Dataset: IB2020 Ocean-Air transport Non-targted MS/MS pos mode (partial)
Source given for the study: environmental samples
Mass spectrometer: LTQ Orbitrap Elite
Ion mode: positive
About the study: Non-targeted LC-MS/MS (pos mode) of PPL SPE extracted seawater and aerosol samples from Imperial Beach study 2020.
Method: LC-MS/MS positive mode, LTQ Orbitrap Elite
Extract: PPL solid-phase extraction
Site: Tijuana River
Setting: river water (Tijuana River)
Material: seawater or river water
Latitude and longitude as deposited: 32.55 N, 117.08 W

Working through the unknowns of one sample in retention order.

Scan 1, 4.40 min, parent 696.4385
87.0435/15.8 (C4H7O2+)|89.0591/100.0 (C4H9O2+ (piece *CCOCCO))|107.0696/8.5 (C4H11O3+ (piece *OCCOCCO))|131.0696/5.9 (C6H11O3+)|133.0853/95.3 (C6H13O3+ (piece *CCOCCOCCO))|175.0964/4.7 (C8H15O4+)|177.1112/20.5 (C8H17O4+ (piece *CCOCCOCCOCCO))
Result: [M+NH4]+ of C30H62O16, probably HO-PEG15-OH, OCCOCCOCCOCCOCCOCCOCCOCCOCCOCCOCCOCCOCCOCCOCCO. Class: Organooxygen compounds.
Structure candidates for C30H62O16 [M+NH4]+, most likely first: HO-PEG15-OH, OCCOCCOCCOCCOCCOCCOCCOCCOCCOCCOCCOCCOCCOCCOCCO (0.88); something else (0.12)

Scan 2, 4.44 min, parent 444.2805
72.0808/11.1|87.0436/100.0 (C4H7O2+)|89.0592/18.2 (C4H9O2+)|113.0592/21.3 (C6H9O2+)|114.1021/73.1|115.0755/8.1 (C6H11O2+)|115.1061/9.7|131.0702/23.8 (C6H11O3+)|131.1286/57.2|133.0851/18.1 (C6H13O3+)|149.0964/9.5 (C10H13O+)|157.0860/9.1 (C8H13O3+)|175.0967/8.6 (C8H15O4+)|285.1116/6.9|319.1766/7.2|366.1776/6.8|384.1841/8.2|385.1850/7.0|408.1873/6.5|412.2527/10.6 (C18H38NO9+)|425.2187/10.4|426.2056/14.3
Result: Likely formula C19H38O10 ([M+NH4]+, ion C19H42NO10+). Class: Carboxylic acids and derivatives. This scan alone may not settle the call.
Structure candidates for C19H38O10 [M+NH4]+, most likely first: CCOC(=O)CCOCCOCCOCCOCCOCCOCCOCCO (0.29); CCOCCOCCOCCOCCOCCOCCOCCOCC(=O)OC (0.18); something else (0.53)

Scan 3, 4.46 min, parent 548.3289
87.0436/29.9 (C4H7O2+)|89.0592/33.2 (C4H9O2+ (piece *CCOCCO))|113.0592/8.3 (C6H9O2+)|117.0541/100.0 (C5H9O3+)|131.0701/8.8 (C6H11O3+)|133.0854/36.7 (C6H13O3+ (piece *CCOCCOCCO))|161.0809/10.5 (C7H13O4+)|177.1120/6.3 (C8H17O4+ (piece *CCOCCOCCOCCO))
Result: [M+NH4]+ of C23H46O13, probably COC(=O)COCCOCCOCCOCCOCCOCCOCCOCCOCCOCCO. Class: Carboxylic acids and derivatives.
Structure candidates for C23H46O13 [M+NH4]+, most likely first: COC(=O)COCCOCCOCCOCCOCCOCCOCCOCCOCCOCCO (0.72); O=C(O)CCOCCOCCOCCOCCOCCOCCOCCOCCOCCOCCO (0.04); something else (0.24)

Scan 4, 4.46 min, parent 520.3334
87.0435/100.0 (C4H7O2+)|89.0591/24.9 (C4H9O2+ (piece *CCOCCO))|113.0592/25.1 (C6H9O2+)|117.0903/4.3 (C6H13O2+)|131.0697/19.1 (C6H11O3+)|133.0854/19.1 (C6H13O3+ (piece *CCOCCOCCO))|157.0850/5.1 (C8H13O3+)|175.0960/4.9 (C8H15O4+)|177.1122/4.2 (C8H17O4+ (piece *CCOCCOCCOCCO))
Result: [M+NH4]+ of C22H46O12, probably undecaethylene glycol, OCCOCCOCCOCCOCCOCCOCCOCCOCCOCCOCCO. Class: Organooxygen compounds.
Structure candidates for C22H46O12 [M+NH4]+, most likely first: undecaethylene glycol, OCCOCCOCCOCCOCCOCCOCCOCCOCCOCCOCCO (0.71); something else (0.29)

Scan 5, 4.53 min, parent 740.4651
87.0437/16.7 (C4H7O2+)|89.0592/100.0 (C4H9O2+ (piece *CCOCCO))|107.0697/8.1 (C4H11O3+ (piece *OCCOCCO))|131.0698/6.2 (C6H11O3+)|133.0854/90.8 (C6H13O3+ (piece *CCOCCOCCO))|177.1114/17.2 (C8H17O4+ (piece *CCOCCOCCOCCO))
Result: [M+NH4]+ of C32H66O17, probably HO-PEG16-OH, OCCOCCOCCOCCOCCOCCOCCOCCOCCOCCOCCOCCOCCOCCOCCOCCO. Class: Organooxygen compounds.
Structure candidates for C32H66O17 [M+NH4]+, most likely first: HO-PEG16-OH, OCCOCCOCCOCCOCCOCCOCCOCCOCCOCCOCCOCCOCCOCCOCCOCCO (0.84); something else (0.16)

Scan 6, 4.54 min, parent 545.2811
59.0492/8.0 (C3H7O+)|72.8954/4.7|72.9029/5.2|89.0595/8.6 (C4H9O2+)|103.0385/56.2 (C4H7O3+)|117.0541/100.0 (C5H9O3+)|121.0865/4.9 (C5H13O3+)|133.0860/10.6 (C6H13O3+)|154.9063/4.7|161.0807/11.2 (C7H13O4+)|210.0903/5.2|262.9914/5.7|295.1214/5.3|303.0584/5.5|463.3797/5.5
Result: Tentatively COC(=O)COCCOCCOCCOCCOCCOCCOCCOCCOCCOCC(=O)O (C23H44O14, [M+H]+). Class: Carboxylic acids and derivatives.
Structure candidates for C23H44O14 [M+H]+, most likely first: COC(=O)COCCOCCOCCOCCOCCOCCOCCOCCOCCOCC(=O)O (0.61); something else (0.39)

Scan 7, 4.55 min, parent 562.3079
59.0488/4.8 (C3H7O+)|87.0437/4.7 (C4H7O2+)|89.0594/6.5 (C4H9O2+)|103.0386/48.0 (C4H7O3+)|103.0750/4.7 (C5H11O2+)|117.0542/100.0 (C5H9O3+)|133.0856/8.4 (C6H13O3+)|147.0649/6.9 (C6H11O4+)|161.0805/13.7 (C7H13O4+)
Result: Tentatively COC(=O)COCCOCCOCCOCCOCCOCCOCCOCCOCCOCC(=O)O (C23H44O14, [M+NH4]+). Class: Carboxylic acids and derivatives.
Structure candidates for C23H44O14 [M+NH4]+, most likely first: COC(=O)COCCOCCOCCOCCOCCOCCOCCOCCOCCOCC(=O)O (0.63); something else (0.37)

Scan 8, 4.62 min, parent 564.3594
87.0435/100.0 (C4H7O2+)|89.0591/31.1 (C4H9O2+ (piece *CCOCCO))|95.0485/4.5 (C6H7O+)|113.0591/33.0 (C6H9O2+)|117.0905/5.3 (C6H13O2+)|131.0697/20.2 (C6H11O3+)|133.0853/27.3 (C6H13O3+ (piece *CCOCCOCCO))|157.0854/5.4 (C8H13O3+)|175.0959/5.5 (C8H15O4+)|177.1115/6.6 (C8H17O4+ (piece *CCOCCOCCOCCO))
Result: [M+NH4]+ of C24H50O13, probably dodecaethylene glycol, OCCOCCOCCOCCOCCOCCOCCOCCOCCOCCOCCOCCO. Class: Organooxygen compounds.
Structure candidates for C24H50O13 [M+NH4]+, most likely first: dodecaethylene glycol, OCCOCCOCCOCCOCCOCCOCCOCCOCCOCCOCCOCCO (0.86); something else (0.14)

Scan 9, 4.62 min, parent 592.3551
59.0487/4.8 (C3H7O+)|87.0435/54.0 (C4H7O2+)|89.0591/47.4 (C4H9O2+ (piece *CCOCCO))|113.0590/17.5 (C6H9O2+)|117.0540/100.0 (C5H9O3+)|131.0695/12.7 (C6H11O3+)|133.0853/41.6 (C6H13O3+ (piece *CCOCCOCCO))|161.0802/9.9 (C7H13O4+)|175.0947/4.1|177.1113/7.6 (C8H17O4+ (piece *CCOCCOCCOCCO))
Result: [M+NH4]+ of C25H50O14, probably COC(=O)COCCOCCOCCOCCOCCOCCOCCOCCOCCOCCOCCO. Class: Carboxylic acids and derivatives.
Structure candidates for C25H50O14 [M+NH4]+, most likely first: COC(=O)COCCOCCOCCOCCOCCOCCOCCOCCOCCOCCOCCO (0.72); something else (0.28)

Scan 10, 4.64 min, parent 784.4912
87.0435/19.2 (C4H7O2+)|89.0591/100.0 (C4H9O2+ (piece *CCOCCO))|107.0698/8.7 (C4H11O3+ (piece *OCCOCCO))|131.0696/6.9 (C6H11O3+)|133.0853/92.6 (C6H13O3+ (piece *CCOCCOCCO))|177.1115/18.6 (C8H17O4+ (piece *CCOCCOCCOCCO))
Result: [M+NH4]+ of C34H70O18, probably HO-PEG17-OH, OCCOCCOCCOCCOCCOCCOCCOCCOCCOCCOCCOCCOCCOCCOCCOCCOCCO. Class: Organooxygen compounds.
Structure candidates for C34H70O18 [M+NH4]+, most likely first: HO-PEG17-OH, OCCOCCOCCOCCOCCOCCOCCOCCOCCOCCOCCOCCOCCOCCOCCOCCOCCO (0.87); something else (0.13)

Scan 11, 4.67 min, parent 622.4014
59.0488/25.5 (C3H7O+)|73.0643/4.6 (C4H9O+)|87.0435/12.2 (C4H7O2+)|89.0591/87.1 (C4H9O2+)|103.0747/100.0 (C5H11O2+)|107.0696/7.7 (C4H11O3+)|117.0905/4.6 (C6H13O2+)|131.0695/5.0 (C6H11O3+)|133.0853/84.1 (C6H13O3+)|147.1008/36.1 (C7H15O3+)|177.1115/19.2 (C8H17O4+)
Result: Tentatively COCCOCCOCCOCCOCCOCCOCCOCCOCCOCCOCCOCCOCCO (C27H56O14, [M+NH4]+). Class: Organooxygen compounds.
Structure candidates for C27H56O14 [M+NH4]+, most likely first: COCCOCCOCCOCCOCCOCCOCCOCCOCCOCCOCCOCCOCCO (0.65); something else (0.35)

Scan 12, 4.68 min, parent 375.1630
273.1221/0.6|301.1185/0.6|303.1775/1.9 (C13H28NaO6+)|317.1928/0.5|375.1602/100.0 (C15H28NaO9+ precursor)
Result: Likely formula C15H28O9 ([M+Na]+, ion C15H28NaO9+). Class: Carboxylic acids and derivatives. Another ion of the same compound would help confirm this.

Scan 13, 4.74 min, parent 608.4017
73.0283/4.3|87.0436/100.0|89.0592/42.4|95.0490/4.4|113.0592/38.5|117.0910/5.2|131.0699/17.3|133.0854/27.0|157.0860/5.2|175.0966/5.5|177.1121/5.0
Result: By mass alone: 157.0860 C8H13O3+, 133.0854 C6H13O3+, 131.0699 C6H11O3+, 117.0910 C6H13O2+, 113.0592 C6H9O2+, 89.0592 C4H9O2+, 87.0436 C4H7O2+.

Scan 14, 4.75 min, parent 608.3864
73.0280/5.7 (C3H5O2+)|87.0436/100.0 (C4H7O2+)|89.0592/33.8 (C4H9O2+ (piece *CCOCCO))|113.0592/31.2 (C6H9O2+)|117.0908/4.1 (C6H13O2+)|131.0698/19.8 (C6H11O3+)|133.0855/31.0 (C6H13O3+ (piece *CCOCCOCCO))|157.0856/7.6 (C8H13O3+)|175.0969/4.7|177.1123/6.2 (C8H17O4+ (piece *CCOCCOCCOCCO))
Result: [M+NH4]+ of C26H54O14, probably HO-PEG13-OH, OCCOCCOCCOCCOCCOCCOCCOCCOCCOCCOCCOCCOCCO. Class: Organooxygen compounds.
Structure candidates for C26H54O14 [M+NH4]+, most likely first: HO-PEG13-OH, OCCOCCOCCOCCOCCOCCOCCOCCOCCOCCOCCOCCOCCO (0.78); something else (0.22)

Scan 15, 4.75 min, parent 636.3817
59.0493/5.6 (C3H7O+)|87.0436/55.3 (C4H7O2+)|89.0594/45.8 (C4H9O2+ (piece *CCOCCO))|107.0703/6.2 (C4H11O3+)|113.0590/21.3 (C6H9O2+)|117.0542/100.0 (C5H9O3+)|131.0702/9.5 (C6H11O3+)|133.0855/50.7 (C6H13O3+ (piece *CCOCCOCCO))|161.0808/9.6 (C7H13O4+)|177.1126/6.2|199.1616/5.3|631.5839/4.1
Result: [M+NH4]+ of C27H54O15, probably COC(=O)COCCOCCOCCOCCOCCOCCOCCOCCOCCOCCOCCOCCO. Class: Carboxylic acids and derivatives.
Structure candidates for C27H54O15 [M+NH4]+, most likely first: COC(=O)COCCOCCOCCOCCOCCOCCOCCOCCOCCOCCOCCOCCO (0.71); O=C(O)CCOCCOCCOCCOCCOCCOCCOCCOCCOCCOCCOCCOCCO (0.06); something else (0.23)

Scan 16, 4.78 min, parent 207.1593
57.0695/6.8 (C4H9+)|83.0852/7.0 (C6H11+)|89.0593/100.0 (C4H9O2+)|101.0956/15.7 (C6H13O+)|107.0697/8.7 (C4H11O3+)|133.0856/24.8 (C6H13O3+)|133.1002/10.7|145.1221/6.1 (C8H17O2+)|147.0636/5.4|147.0799/7.5|147.1164/15.1|149.0958/4.9|151.0961/21.8 (C6H15O4+)|161.0956/8.8|161.1324/4.9|165.0902/5.8|179.1064/5.2|189.0897/7.9|189.1267/11.5
Result: Tentatively Triethylene glycol monobutyl ether, CCCCOCCOCCOCCO (C10H22O4, [M+H]+). Class: Organooxygen compounds.
Structure candidates for C10H22O4 [M+H]+, most likely first: Triethylene glycol monobutyl ether, CCCCOCCOCCOCCO (0.64); something else (0.36)

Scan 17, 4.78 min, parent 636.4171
59.0495/4.3 (C3H7O+)|87.0438/30.9 (C4H7O2+)|89.0594/100.0 (C4H9O2+)|103.0751/5.1 (C5H11O2+)|107.0699/8.9 (C4H11O3+)|113.0593/8.3 (C6H9O2+)|117.0543/43.8 (C5H9O3+)|117.0915/4.4 (C6H13O2+)|131.0701/10.5 (C6H11O3+)|133.0857/99.1 (C6H13O3+)|147.1011/5.2 (C7H15O3+)|161.0805/4.8 (C7H13O4+)|177.1119/18.4 (C8H17O4+)
Result: Best ion formula, uncertain: C28H62NO14+. This spectrum alone may not be enough to confirm it.
Structure candidates for C28H58O14 [M+NH4]+, most likely first: COCCOCCOCCOCCOCCOCCOCCOCCOCCOCCOCCOCCOCCOC (0.30); something else (0.70)

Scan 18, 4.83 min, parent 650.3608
59.0487/6.0 (C3H7O+)|87.0435/5.6 (C4H7O2+)|89.0592/8.3 (C4H9O2+)|103.0384/50.7 (C4H7O3+)|117.0540/100.0 (C5H9O3+ (piece *CCOCC(=O)OC))|133.0853/9.6 (C6H13O3+)|147.0647/7.0 (C6H11O4+)|161.0803/10.5 (C7H13O4+ (piece *CCOCCOCC(=O)OC))|182.1897/9.1 (C12H24N+)|183.1933/4.0
Result: [M+NH4]+ of C27H52O16, probably COC(=O)COCCOCCOCCOCCOCCOCCOCCOCCOCCOCCOCCOCC(=O)O. Class: Carboxylic acids and derivatives.
Structure candidates for C27H52O16 [M+NH4]+, most likely first: COC(=O)COCCOCCOCCOCCOCCOCCOCCOCCOCCOCCOCCOCC(=O)O (0.70); something else (0.30)

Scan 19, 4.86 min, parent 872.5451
87.0436/28.5 (C4H7O2+)|89.0593/96.9 (C4H9O2+ (piece *CCOCCO))|107.0694/5.6 (C4H11O3+ (piece *OCCOCCO))|117.0910/4.5 (C6H13O2+)|131.0697/9.5 (C6H11O3+)|133.0855/100.0 (C6H13O3+ (piece *CCOCCOCCO))|177.1115/15.8 (C8H17O4+ (piece *CCOCCOCCOCCO))|210.1019/12.9
Result: [M+NH4]+ of C38H78O20, probably OCCOCCOCCOCCOCCOCCOCCOCCOCCOCCOCCOCCOCCOCCOCCOCCOCCOCCOCCO. Class: Organooxygen compounds.
Structure candidates for C38H78O20 [M+NH4]+, most likely first: OCCOCCOCCOCCOCCOCCOCCOCCOCCOCCOCCOCCOCCOCCOCCOCCOCCOCCOCCO (0.72); something else (0.28)

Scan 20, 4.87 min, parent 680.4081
51.9140/5.5|53.8944/5.6|57.8907/5.8|59.0648/6.1|71.0886/5.9|87.0436/51.0 (C4H7O2+)|89.0592/47.4 (C4H9O2+)|113.0593/20.0 (C6H9O2+)|117.0540/100.0 (C5H9O3+)|133.0852/41.6 (C6H13O3+)|161.0813/10.2 (C7H13O4+)|177.1118/9.6 (C8H17O4+)|231.7596/6.9|356.2696/6.5|406.4646/6.2|470.3665/5.5|481.6812/7.0|580.1511/10.4|675.7911/5.7
Result: Tentatively COC(=O)COCCOCCOCCOCCOCCOCCOCCOCCOCCOCCOCCOCCOCCO (C29H58O16, [M+NH4]+). Class: Carboxylic acids and derivatives.
Structure candidates for C29H58O16 [M+NH4]+, most likely first: COC(=O)COCCOCCOCCOCCOCCOCCOCCOCCOCCOCCOCCOCCOCCO (0.65); O=C(O)CCOCCOCCOCCOCCOCCOCCOCCOCCOCCOCCOCCOCCOCCO (0.03); something else (0.32)

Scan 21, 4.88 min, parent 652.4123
87.0436/24.8 (C4H7O2+)|89.0592/11.9 (C4H9O2+)|113.0592/10.0 (C6H9O2+)|133.0853/8.0 (C6H13O3+)|182.1898/100.0 (C12H24N+)
Result: Best ion formula, uncertain: C28H62NO15+.

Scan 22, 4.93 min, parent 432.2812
71.0488/7.2 (C4H7O+)|73.0280/10.1 (C3H5O2+)|87.0436/22.6 (C4H7O2+)|89.0593/21.9 (C4H9O2+)|99.0436/29.5 (C5H7O2+)|101.0592/12.0 (C5H9O2+)|103.0749/5.1 (C5H11O2+)|111.0436/4.7 (C6H7O2+)|125.0593/11.2 (C7H9O2+)|131.0699/9.6 (C6H11O3+)|133.0855/16.4 (C6H13O3+)|143.0699/100.0 (C7H11O3+)|144.0732/10.6|175.0961/11.2 (C8H15O4+)|231.1222/14.3 (C11H19O5+)|304.1750/12.2|319.1745/19.9 (C15H27O7+)|320.1781/5.0|336.2012/4.1 (C15H30NO7+)
Result: Tentatively Nonaethylene glycol, OCCOCCOCCOCCOCCOCCOCCOCCOCCO or a related isomer (C18H38O10, [M+NH4]+).
Structure candidates for C18H38O10 [M+NH4]+, most likely first: Nonaethylene glycol, OCCOCCOCCOCCOCCOCCOCCOCCOCCO (0.25); something else (0.75)
